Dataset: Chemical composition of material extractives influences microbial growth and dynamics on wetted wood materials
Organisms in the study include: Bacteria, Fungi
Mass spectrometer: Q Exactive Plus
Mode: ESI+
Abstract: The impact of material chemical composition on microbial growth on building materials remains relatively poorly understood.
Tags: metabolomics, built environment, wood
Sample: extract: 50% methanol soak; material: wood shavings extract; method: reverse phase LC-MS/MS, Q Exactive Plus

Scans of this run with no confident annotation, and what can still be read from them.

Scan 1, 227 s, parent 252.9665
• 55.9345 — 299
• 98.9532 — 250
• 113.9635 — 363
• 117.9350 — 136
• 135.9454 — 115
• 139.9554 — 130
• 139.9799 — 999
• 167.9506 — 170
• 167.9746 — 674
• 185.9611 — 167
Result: Reads as inorganic or metal-containing ion. Confidence 0.80.

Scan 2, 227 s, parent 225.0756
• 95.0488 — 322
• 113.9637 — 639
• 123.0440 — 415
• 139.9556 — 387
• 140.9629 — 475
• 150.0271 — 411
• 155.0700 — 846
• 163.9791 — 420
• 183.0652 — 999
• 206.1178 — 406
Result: Ion formula C11H13O5+; adduct and structure open. Much of the strong signal is not assigned to this ion.

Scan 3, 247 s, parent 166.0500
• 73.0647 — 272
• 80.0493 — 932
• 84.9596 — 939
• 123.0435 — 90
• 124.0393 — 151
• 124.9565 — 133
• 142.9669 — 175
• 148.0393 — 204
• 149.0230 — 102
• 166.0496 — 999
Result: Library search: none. No confident formula. Mass differences fit NH3 to 149.0230, H2O to 148.0393, C2H2O to 124.0393, C3H2O3 to 80.0493. By mass alone: 124.0393 C6H6NO2+, 80.0493 C5H6N+.
